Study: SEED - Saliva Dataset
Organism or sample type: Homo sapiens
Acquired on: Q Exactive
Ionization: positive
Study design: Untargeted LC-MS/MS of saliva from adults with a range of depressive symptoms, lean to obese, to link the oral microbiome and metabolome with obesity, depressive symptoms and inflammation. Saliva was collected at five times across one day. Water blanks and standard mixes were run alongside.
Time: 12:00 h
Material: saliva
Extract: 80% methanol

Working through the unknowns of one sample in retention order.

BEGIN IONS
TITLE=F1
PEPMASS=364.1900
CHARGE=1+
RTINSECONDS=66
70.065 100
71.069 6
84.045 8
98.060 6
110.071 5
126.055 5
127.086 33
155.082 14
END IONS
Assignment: Candidate ion formulas, none certain: C15H30N3O5S+, score 0.70. If right, neutral C15H29N3O5S, [M+H]+. Under C15H30N3O5S+: main product ions: 155.082 C7H11N2O2+, 127.086 C6H11N2O+, 126.055 C6H8NO2+, 110.071 C5H8N3+, 98.060 C5H8NO+, 84.045 C4H6NO+, 70.065 C4H8N+.

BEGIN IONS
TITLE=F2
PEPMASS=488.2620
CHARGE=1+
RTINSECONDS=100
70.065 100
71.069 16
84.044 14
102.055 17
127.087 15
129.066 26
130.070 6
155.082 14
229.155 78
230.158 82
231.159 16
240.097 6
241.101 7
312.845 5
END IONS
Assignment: By mass alone: 155.082 C7H11N2O2+, 129.066 C5H9N2O2+, 127.087 C6H11N2O+, 102.055 C4H8NO2+, 84.044 C4H6NO+, 70.065 C4H8N+. Possible markers: 70.065 (proline immonium).

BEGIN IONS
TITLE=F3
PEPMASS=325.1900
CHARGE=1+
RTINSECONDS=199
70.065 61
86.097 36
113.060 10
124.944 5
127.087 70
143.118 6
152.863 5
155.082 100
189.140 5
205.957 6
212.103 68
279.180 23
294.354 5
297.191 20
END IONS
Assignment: By mass alone: 155.082 C7H11N2O2+, 143.118 C7H15N2O+, 127.087 C6H11N2O+, 113.060 C6H9O2+, 86.097 C5H12N+, 70.065 C4H8N+. Possible markers: 86.097 (leucine or isoleucine immonium), 70.065 (proline immonium).

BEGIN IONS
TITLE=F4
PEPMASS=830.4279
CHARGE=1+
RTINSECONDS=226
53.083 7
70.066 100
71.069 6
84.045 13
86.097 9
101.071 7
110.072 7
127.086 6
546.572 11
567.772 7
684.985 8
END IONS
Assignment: C38H61N7NaO12+; most likely C38H61N7O12 as [M+Na]+. No structure assigned. This ion alone may not settle the call.
Assigned peaks: 127.086: C6H11N2O+; 110.072: C5H8N3+; 101.071: C4H9N2O+; 86.097: C5H12N+; 84.045: C4H6NO+; 70.066: C4H8N+

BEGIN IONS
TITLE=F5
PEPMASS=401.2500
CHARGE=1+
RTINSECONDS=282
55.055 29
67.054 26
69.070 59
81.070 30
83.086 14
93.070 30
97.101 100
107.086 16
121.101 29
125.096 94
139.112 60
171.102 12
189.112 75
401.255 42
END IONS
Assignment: Ion formula probably C19H38NaO7+. This ion alone may not settle the call.
Assigned peaks: 401.255: precursor; 189.112: C9H17O4+; 171.102: C9H15O3+; 139.112: C9H15O+; 125.096: C8H13O+; 121.101: C9H13+; 107.086: C8H11+; 97.101: C7H13+; 93.070: C7H9+; 83.086: C6H11+; 81.070: C6H9+; 69.070: C5H9+; 67.054: C5H7+; 55.055: C4H7+

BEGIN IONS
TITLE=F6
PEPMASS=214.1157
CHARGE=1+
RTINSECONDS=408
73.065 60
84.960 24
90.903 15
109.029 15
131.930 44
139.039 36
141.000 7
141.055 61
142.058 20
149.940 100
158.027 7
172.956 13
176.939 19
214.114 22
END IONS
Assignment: Ion formula probably C11H17O4+. The selected precursor is its M+1 isotope peak.

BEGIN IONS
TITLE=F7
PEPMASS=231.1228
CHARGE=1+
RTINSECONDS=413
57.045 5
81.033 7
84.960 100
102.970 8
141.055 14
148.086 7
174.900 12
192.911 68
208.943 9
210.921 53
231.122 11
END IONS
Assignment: Ion formula probably C11H19O5+. This ion alone may not settle the call. Some main peaks are unassigned, so the spectrum may be mixed.
